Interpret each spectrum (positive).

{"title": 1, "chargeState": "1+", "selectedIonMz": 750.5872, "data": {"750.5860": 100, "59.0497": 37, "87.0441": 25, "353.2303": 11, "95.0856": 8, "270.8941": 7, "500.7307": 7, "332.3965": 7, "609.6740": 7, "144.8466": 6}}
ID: Tentative composition C42H81NNaO8+. This scan alone may not settle the call. Eluted at 402 s.
Peak assignments: 59.0497 C3H7O+; 87.0441 C4H7O2+; 95.0856 C7H11+; 353.2303 C18H34NaO5+; 750.5860 precursor

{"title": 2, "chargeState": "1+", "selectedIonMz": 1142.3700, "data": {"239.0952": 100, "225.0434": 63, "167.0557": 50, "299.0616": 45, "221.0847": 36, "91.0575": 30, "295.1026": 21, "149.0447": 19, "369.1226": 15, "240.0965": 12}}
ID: Likely siloxane background ion. Eluted at 402 s.

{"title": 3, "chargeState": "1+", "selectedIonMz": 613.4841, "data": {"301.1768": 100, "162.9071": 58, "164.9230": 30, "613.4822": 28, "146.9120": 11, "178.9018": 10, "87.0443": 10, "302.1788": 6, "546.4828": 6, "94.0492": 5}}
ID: Fragments with one fitting formula: 87.0443 C4H7O2+. No confident formula. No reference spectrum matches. Eluted at 404 s.

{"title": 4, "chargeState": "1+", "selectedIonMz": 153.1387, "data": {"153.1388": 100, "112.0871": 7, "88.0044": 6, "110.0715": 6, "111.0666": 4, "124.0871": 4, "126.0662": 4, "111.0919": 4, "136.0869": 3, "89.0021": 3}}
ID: Tentative composition C9H17N2+. This scan alone may not settle the call. Eluted at 410 s.

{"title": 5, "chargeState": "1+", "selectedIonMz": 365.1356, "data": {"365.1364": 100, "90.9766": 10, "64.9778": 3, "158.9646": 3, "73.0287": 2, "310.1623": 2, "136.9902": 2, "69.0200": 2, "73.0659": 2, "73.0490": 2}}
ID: Tentative composition C20H22NaO5+. This ion alone may not settle the call. Eluted at 410 s.

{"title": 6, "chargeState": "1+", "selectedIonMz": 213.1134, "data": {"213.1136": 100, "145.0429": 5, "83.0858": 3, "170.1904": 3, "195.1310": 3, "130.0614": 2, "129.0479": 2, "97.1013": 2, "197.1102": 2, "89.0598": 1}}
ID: Tentative composition C12H13N4+. This ion alone may not settle the call. Eluted at 411 s.

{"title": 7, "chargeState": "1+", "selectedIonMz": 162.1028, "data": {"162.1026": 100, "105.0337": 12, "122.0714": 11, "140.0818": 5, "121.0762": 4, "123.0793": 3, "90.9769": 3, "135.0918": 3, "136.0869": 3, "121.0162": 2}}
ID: The ion is C9H12N3+. Eluted at 411 s.
Peak assignments: 121.0762 C7H9N2+; 122.0714 C6H8N3+; 123.0793 C6H9N3+•; 135.0918 C8H11N2+; 136.0869 C7H10N3+; 162.1026 precursor

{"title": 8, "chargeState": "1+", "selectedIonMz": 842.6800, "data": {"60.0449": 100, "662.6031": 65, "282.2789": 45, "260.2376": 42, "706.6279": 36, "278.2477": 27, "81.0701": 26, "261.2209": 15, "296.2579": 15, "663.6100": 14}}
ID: Fragments with one fitting formula: 81.0701 C6H9+, 60.0449 C2H6NO+. No confident formula. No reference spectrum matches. Eluted at 412 s.

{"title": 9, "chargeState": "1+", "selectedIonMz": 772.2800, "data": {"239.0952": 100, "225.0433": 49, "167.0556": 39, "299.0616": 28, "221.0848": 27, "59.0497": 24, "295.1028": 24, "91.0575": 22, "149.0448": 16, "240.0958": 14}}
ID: Likely siloxane background ion. Eluted at 413 s.

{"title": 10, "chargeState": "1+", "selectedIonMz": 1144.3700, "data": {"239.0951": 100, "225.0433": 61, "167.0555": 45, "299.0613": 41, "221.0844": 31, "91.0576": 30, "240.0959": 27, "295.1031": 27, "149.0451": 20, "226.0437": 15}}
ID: Likely siloxane background ion. Eluted at 413 s.

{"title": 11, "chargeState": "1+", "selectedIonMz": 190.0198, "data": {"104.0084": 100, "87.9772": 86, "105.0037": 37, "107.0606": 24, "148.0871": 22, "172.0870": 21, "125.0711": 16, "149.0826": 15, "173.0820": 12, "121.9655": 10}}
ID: No confident formula. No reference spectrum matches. Eluted at 414 s.

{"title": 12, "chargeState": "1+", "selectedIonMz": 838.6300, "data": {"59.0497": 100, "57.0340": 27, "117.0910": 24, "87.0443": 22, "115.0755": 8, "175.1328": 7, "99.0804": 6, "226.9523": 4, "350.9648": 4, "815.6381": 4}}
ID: Fragments with one fitting formula: 87.0443 C4H7O2+, 59.0497 C3H7O+, 57.0340 C3H5O+. No confident formula. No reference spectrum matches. Eluted at 415 s.

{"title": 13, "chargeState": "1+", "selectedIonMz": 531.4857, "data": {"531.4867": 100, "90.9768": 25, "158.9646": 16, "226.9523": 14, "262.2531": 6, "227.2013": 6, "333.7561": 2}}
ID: The ion is C32H64N2NaO2+. This ion alone may not settle the call. Eluted at 416 s.

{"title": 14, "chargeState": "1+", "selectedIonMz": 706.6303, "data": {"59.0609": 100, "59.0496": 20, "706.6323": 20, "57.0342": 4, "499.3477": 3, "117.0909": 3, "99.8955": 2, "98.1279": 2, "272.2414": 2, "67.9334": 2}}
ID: The ion is C42H85NNaO5+. This ion alone may not settle the call. Much of the strong signal is not assigned to this ion. Eluted at 417 s.

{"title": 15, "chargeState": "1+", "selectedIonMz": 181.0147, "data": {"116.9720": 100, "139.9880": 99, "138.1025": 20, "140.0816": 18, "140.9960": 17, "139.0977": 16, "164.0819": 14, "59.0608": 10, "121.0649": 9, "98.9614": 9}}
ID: Reads as nickel adduct ion (NiC6H9N3+). Eluted at 418 s.

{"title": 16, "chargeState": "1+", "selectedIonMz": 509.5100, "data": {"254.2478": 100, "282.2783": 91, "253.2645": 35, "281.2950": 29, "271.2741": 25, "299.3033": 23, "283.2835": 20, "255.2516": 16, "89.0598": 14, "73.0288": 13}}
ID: Fragments with one fitting formula: 89.0598 C4H9O2+, 73.0288 C3H5O2+. No confident formula. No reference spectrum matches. Eluted at 418 s.

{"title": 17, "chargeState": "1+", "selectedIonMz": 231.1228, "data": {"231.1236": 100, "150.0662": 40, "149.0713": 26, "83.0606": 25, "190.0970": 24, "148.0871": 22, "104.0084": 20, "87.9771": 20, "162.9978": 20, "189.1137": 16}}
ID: Tentative composition C12H15N4O+. This scan alone may not settle the call. Eluted at 419 s.
Peak assignments: 83.0606 C4H7N2+; 148.0871 C8H10N3+; 149.0713 C8H9N2O+; 150.0662 C7H8N3O+; 189.1137 C10H13N4+; 190.0970 C10H12N3O+; 231.1236 precursor

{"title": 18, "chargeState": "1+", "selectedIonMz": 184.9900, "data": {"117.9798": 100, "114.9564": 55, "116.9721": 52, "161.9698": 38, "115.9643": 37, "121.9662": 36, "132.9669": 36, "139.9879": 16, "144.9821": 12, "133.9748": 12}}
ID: Likely inorganic or metal-containing ion. Eluted at 420 s.

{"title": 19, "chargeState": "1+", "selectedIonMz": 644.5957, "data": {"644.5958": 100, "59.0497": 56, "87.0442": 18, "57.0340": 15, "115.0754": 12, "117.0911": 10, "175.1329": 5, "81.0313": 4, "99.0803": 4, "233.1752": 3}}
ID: Likely the lipid Cer 40:1;O2 (C40H79NO3, [M+Na]+). This ion alone may not settle the call. Eluted at 425 s.
Peak assignments: 57.0340 C3H5O+; 59.0497 C3H7O+; 81.0313 C3H6NaO+; 87.0442 C4H7O2+; 99.0803 C6H11O+; 115.0754 C6H11O2+; 117.0911 C6H13O2+; 175.1329 C9H19O3+; 644.5958 precursor

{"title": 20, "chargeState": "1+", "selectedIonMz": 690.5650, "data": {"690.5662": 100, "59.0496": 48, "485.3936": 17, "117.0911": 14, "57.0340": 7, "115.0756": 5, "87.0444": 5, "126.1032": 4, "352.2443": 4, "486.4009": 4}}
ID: Fragments with one fitting formula: 87.0444 C4H7O2+, 59.0496 C3H7O+, 57.0340 C3H5O+. No confident formula. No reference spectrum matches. Eluted at 425 s.

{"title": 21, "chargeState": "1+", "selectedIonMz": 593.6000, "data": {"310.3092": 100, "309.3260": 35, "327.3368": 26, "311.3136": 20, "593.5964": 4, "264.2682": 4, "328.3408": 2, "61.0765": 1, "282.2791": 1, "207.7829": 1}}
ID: [M+H]+ of C38H76N2O2; probably CCCCCCCCCCCCCCCCCC(=O)NCCNC(=O)CCCCCCCCCCCCCCCCC or a near isomer. Class: Fatty Acyls. Eluted at 425 s.
Possible structures for C38H76N2O2 [M+H]+ (probability): CCCCCCCCCCCCCCCCCC(=O)NCCNC(=O)CCCCCCCCCCCCCCCCC: 75%; none of these: 25%
Peak assignments: 309.3260 C20H41N2+; 310.3092 C20H40NO+; 327.3368 C20H43N2O+; 593.5964 precursor

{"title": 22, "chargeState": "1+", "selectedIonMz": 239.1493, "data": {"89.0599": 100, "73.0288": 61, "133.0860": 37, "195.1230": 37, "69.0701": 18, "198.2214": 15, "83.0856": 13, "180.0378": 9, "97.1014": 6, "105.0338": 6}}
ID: Likely pentaethylene glycol, OCCOCCOCCOCCOCCO (C10H22O6, [M+H]+). Class: Organooxygen compounds. Eluted at 427 s.
Possible structures for C10H22O6 [M+H]+ (probability): pentaethylene glycol, OCCOCCOCCOCCOCCO: 84%; none of these: 16%
Peak assignments: 69.0701 C5H9+; 73.0288 C3H5O2+; 83.0856 C6H11+; 89.0599 C4H9O2+; 97.1014 C7H13+; 105.0338 C7H5O+; 133.0860 C6H13O3+; 195.1230 C8H19O5+

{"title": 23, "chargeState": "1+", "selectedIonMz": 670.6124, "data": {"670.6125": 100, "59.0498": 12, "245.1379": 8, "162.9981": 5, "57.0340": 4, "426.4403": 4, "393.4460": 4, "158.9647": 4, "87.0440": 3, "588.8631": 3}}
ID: Likely the lipid Cer 42:2;O2 (C42H81NO3, [M+Na]+). This ion alone may not settle the call. Eluted at 429 s.
Peak assignments: 57.0340 C3H5O+; 59.0498 C3H7O+; 87.0440 C4H7O2+; 393.4460 C28H57+; 670.6125 precursor

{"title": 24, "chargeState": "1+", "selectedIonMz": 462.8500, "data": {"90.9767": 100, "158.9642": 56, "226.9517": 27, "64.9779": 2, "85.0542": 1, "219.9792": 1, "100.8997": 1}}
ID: Reads as salt cluster ion (C4H8O10Cl2Na6K+). Eluted at 429 s.

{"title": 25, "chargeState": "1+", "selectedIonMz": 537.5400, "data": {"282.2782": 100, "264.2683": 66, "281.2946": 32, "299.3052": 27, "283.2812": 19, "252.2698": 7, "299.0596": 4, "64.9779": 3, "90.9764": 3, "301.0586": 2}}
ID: [M+H]+ of C34H68N2O2; a weak lead is N-[2-(hexadecanoylamino)ethyl]hexadecanamide, CCCCCCCCCCCCCCCC(=O)NCCNC(=O)CCCCCCCCCCCCCCC or something close to it. Class: Fatty Acyls. Eluted at 430 s.
Possible structures for C34H68N2O2 [M+H]+ (probability): N-[2-(hexadecanoylamino)ethyl]hexadecanamide, CCCCCCCCCCCCCCCC(=O)NCCNC(=O)CCCCCCCCCCCCCCC: 69%; none of these: 31%
Peak assignments: 252.2698 C17H34N+; 264.2683 C18H34N+; 281.2946 C18H37N2+; 282.2782 C18H36NO+; 299.3052 C18H39N2O+

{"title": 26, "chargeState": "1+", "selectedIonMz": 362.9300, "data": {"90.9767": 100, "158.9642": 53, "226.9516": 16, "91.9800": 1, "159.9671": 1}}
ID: Reads as salt cluster ion (C2H9O10SNa6+). Eluted at 430 s.

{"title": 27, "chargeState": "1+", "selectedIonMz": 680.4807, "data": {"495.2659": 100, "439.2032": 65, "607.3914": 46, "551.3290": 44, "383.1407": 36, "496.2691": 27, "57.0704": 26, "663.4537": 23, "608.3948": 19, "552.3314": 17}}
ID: Likely Tris(2,4-di-tert-butylphenyl)phosphate, CC(C)(C)c1ccc(OP(=O)(Oc2ccc(C(C)(C)C)cc2C(C)(C)C)Oc2ccc(C(C)(C)C)cc2C(C)(C)C)c(C(C)(C)C)c1 (C42H63O4P, [M+NH4]+). Class: Organic phosphoric acids and derivatives. Eluted at 431 s.
Possible structures for C42H63O4P [M+NH4]+ (probability): Tris(2,4-di-tert-butylphenyl)phosphate, CC(C)(C)c1ccc(OP(=O)(Oc2ccc(C(C)(C)C)cc2C(C)(C)C)Oc2ccc(C(C)(C)C)cc2C(C)(C)C)c(C(C)(C)C)c1: 86%; none of these: 14%
Peak assignments: 57.0704 C4H9+; 383.1407 C22H24O4P+; 439.2032 C26H32O4P+; 495.2659 C30H40O4P+; 551.3290 C34H48O4P+; 607.3914 C38H56O4P+; 663.4537 C42H64O4P+

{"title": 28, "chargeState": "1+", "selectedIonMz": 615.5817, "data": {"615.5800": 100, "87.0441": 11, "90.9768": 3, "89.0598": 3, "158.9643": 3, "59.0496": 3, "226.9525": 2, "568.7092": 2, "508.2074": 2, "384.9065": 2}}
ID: Likely inorganic or metal-containing ion. This scan alone may not settle the call. Eluted at 431 s.

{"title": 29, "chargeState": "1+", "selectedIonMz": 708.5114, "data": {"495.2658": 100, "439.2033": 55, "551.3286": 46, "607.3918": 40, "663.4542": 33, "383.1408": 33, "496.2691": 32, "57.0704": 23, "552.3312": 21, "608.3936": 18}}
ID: Precursor loses C2H7N to 663.4542. Fragments with one fitting formula: 57.0704 C4H9+. Formula candidates: C37H76NO7P2+, score 0.14. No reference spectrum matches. Eluted at 432 s.

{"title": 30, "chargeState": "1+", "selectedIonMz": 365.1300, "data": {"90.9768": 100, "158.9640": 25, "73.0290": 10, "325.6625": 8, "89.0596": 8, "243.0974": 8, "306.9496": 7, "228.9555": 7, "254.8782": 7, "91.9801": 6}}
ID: Fragments with one fitting formula: 89.0596 C4H9O2+, 73.0290 C3H5O2+. No confident formula. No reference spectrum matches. Eluted at 433 s.

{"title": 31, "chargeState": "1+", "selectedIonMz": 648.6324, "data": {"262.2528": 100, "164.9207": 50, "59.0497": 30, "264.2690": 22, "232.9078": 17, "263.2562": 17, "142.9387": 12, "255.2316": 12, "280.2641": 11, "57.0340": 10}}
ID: Ion C42H82NO3+, likely [M+H]+ of C42H81NO3; structure open. Class: Sphingolipids. Eluted at 439 s.
Peak assignments: 57.0340 C3H5O+; 59.0497 C3H7O+; 255.2316 C16H31O2+; 262.2528 C18H32N+; 264.2690 C18H34N+; 280.2641 C18H34NO+

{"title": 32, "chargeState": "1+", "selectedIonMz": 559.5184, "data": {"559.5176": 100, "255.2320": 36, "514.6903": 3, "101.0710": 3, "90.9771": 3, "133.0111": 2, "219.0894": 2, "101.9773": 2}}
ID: [M+Na]+ of C34H68N2O2; a weak lead is N-[2-(hexadecanoylamino)ethyl]hexadecanamide, CCCCCCCCCCCCCCCC(=O)NCCNC(=O)CCCCCCCCCCCCCCC or something close to it. Class: Fatty Acyls. This ion alone may not settle the call. Eluted at 439 s.
Peak assignments: 101.0710 C4H9N2O+; 255.2320 C16H31O2+; 559.5176 precursor

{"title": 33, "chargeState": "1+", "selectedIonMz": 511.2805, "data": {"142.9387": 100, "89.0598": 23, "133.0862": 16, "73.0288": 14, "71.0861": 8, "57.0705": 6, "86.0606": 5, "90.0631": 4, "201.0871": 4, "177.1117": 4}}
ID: Fragments with one fitting formula: 133.0862 C6H13O3+, 89.0598 C4H9O2+, 73.0288 C3H5O2+, 71.0861 C5H11+, 57.0705 C4H9+. No confident formula. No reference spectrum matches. Eluted at 439 s.

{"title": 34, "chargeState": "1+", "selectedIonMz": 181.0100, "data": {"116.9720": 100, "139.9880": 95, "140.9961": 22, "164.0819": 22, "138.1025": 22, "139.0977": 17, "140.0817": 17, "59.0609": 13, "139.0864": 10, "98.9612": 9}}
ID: No confident formula. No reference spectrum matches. Eluted at 440 s.

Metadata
Source: Homo sapiens
Instrument: Q Exactive
Sample: material: feces; extract: ethanol-water (9:1); method: C18 reverse phase, positive ESI, Q Exactive; time: day 2
Keywords: SEED, untargeted metabolomics, fecal
Accession: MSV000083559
